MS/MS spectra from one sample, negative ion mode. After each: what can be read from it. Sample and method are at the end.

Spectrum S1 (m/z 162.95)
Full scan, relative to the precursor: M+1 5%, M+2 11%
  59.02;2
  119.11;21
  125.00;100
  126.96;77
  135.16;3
Best ion formula, uncertain: C6H3Cl2O-. What was isolated is the M+2 isotope of that ion. tR 42.4 min. Energy setting: 35.

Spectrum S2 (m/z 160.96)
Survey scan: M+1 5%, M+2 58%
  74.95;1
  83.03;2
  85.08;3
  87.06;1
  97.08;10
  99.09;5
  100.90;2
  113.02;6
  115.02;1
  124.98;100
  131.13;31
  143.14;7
Best ion formula, uncertain: C6H3Cl2O-. This scan alone may not settle the call. tR 42.5 min. Energy setting: 35.

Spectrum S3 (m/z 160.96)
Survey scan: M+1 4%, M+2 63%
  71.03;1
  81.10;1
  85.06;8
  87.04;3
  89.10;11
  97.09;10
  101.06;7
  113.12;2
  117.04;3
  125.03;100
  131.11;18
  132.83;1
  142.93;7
Best ion formula, uncertain: C6H3Cl2O-. May be an in-source fragment. tR 42.4 min. Energy setting: 35.

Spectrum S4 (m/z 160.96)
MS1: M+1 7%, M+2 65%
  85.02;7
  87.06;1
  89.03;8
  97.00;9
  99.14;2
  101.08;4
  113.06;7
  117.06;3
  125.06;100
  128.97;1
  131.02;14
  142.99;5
Best ion formula, uncertain: C6H3Cl2O-. This scan alone may not settle the call. tR 42.6 min. Energy setting: 35.

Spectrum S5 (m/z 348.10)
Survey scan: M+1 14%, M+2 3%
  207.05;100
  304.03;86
Best ion formula, uncertain: C16H18N3O4S-. This scan alone may not settle the call. tR 42.4 min. Energy setting: 35.

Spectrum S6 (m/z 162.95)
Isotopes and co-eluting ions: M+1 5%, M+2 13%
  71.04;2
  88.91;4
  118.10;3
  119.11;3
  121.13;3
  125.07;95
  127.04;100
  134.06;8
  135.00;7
Best ion formula, uncertain: C6H3Cl2O-. What was isolated is the M+2 isotope of that ion. tR 42.7 min. Energy setting: 35.

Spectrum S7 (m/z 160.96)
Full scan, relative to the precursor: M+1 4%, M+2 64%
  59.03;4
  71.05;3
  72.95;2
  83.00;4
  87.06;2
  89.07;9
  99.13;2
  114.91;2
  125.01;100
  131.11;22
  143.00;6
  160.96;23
Best ion formula, uncertain: C6H3Cl2O-. This scan alone may not settle the call. tR 42.6 min. Energy setting: 35.

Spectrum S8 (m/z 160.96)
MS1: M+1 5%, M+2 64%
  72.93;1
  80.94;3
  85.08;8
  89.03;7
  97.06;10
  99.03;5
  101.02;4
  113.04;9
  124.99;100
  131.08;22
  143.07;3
Best ion formula, uncertain: C6H3Cl2O-. This scan alone may not settle the call. tR 42.5 min. Energy setting: 35.

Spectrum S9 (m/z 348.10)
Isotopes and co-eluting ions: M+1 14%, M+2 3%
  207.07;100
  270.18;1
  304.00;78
Tentatively Ampicillin, CC1(C)SC2C(NC(=O)C(N)c3ccccc3)C(=O)N2C1C(=O)O or a related isomer (C16H19N3O4S, [M-H]-). This scan alone may not settle the call. (p = 0.56). tR 42.6 min. Energy setting: 35.
Structure candidates for C16H19N3O4S [M-H]-, most likely first: Ampicillin, CC1(C)SC2C(NC(=O)C(N)c3ccccc3)C(=O)N2C1C(=O)O 56%; CC1(C)SC2CN(NC(=O)Cc3ccccc3)C(=O)N2C1C(=O)O 3%; CC1(C(=O)O)CSC2C(NC(=O)C(N)c3ccccc3)C(=O)N2C1 3%; none of these 38%

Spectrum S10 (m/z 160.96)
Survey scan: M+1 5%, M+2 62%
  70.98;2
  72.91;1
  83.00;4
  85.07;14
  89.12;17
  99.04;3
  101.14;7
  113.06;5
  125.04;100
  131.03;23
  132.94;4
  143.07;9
Best ion formula, uncertain: C6H3Cl2O-. This scan alone may not settle the call. tR 42.7 min. Energy setting: 35.

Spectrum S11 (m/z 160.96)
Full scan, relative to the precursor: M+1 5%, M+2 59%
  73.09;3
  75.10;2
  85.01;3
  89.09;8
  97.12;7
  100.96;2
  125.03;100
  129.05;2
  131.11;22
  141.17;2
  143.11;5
Best ion formula, uncertain: C6H3Cl2O-. This scan alone may not settle the call. tR 42.7 min. Energy setting: 35.

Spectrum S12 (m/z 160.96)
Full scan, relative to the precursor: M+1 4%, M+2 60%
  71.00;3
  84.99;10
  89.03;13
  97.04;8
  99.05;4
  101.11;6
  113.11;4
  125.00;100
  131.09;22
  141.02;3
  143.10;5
Best ion formula, uncertain: C6H3Cl2O-. This scan alone may not settle the call. tR 42.4 min. Energy setting: 35.

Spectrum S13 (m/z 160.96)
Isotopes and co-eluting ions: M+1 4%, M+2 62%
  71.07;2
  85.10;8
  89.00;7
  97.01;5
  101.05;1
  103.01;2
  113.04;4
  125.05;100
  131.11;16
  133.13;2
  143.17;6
Best ion formula, uncertain: C6H3Cl2O-. This scan alone may not settle the call. tR 42.5 min. Energy setting: 35.

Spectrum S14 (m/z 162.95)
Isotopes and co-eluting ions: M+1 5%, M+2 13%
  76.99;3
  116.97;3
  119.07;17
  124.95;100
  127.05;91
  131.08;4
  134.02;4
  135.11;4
Best ion formula, uncertain: C6H3Cl2O-. What was isolated is the M+2 isotope of that ion. tR 42.7 min. Energy setting: 35.

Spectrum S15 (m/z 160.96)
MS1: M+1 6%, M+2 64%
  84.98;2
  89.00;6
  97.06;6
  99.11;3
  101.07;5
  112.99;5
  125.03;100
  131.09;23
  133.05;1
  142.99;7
Best ion formula, uncertain: C6H3Cl2O-. This scan alone may not settle the call. tR 42.6 min. Energy setting: 35.

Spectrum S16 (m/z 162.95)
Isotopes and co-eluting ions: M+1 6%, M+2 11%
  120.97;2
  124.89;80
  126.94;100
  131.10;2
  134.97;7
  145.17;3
Likely inorganic or metal-containing ion. (p = 0.65). tR 42.4 min. Energy setting: 35.

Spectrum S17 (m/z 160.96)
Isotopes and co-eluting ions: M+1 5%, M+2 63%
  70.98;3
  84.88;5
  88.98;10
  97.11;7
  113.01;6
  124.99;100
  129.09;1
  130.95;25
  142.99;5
Best ion formula, uncertain: C6H3Cl2O-. May be an in-source fragment. tR 42.7 min. Energy setting: 35.

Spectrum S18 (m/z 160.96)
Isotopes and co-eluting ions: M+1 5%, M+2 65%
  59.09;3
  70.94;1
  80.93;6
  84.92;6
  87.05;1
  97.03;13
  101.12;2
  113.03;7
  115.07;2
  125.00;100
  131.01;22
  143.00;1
Best ion formula, uncertain: C6H3Cl2O-. May be an in-source fragment. tR 42.4 min. Energy setting: 35.

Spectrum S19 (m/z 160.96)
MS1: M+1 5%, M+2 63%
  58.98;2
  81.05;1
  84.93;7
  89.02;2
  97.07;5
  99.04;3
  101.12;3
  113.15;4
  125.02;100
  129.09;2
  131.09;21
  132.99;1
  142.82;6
Best ion formula, uncertain: C6H3Cl2O-. This scan alone may not settle the call. tR 42.6 min. Energy setting: 35.

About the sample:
Listed for the study as a whole: Jatropha curcas, blank sample
Mass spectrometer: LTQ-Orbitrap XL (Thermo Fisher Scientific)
This injection: tissue: fruit; organism: Jatropha curcas; isolate: KDRI2022_SE15_JC0004
Dataset: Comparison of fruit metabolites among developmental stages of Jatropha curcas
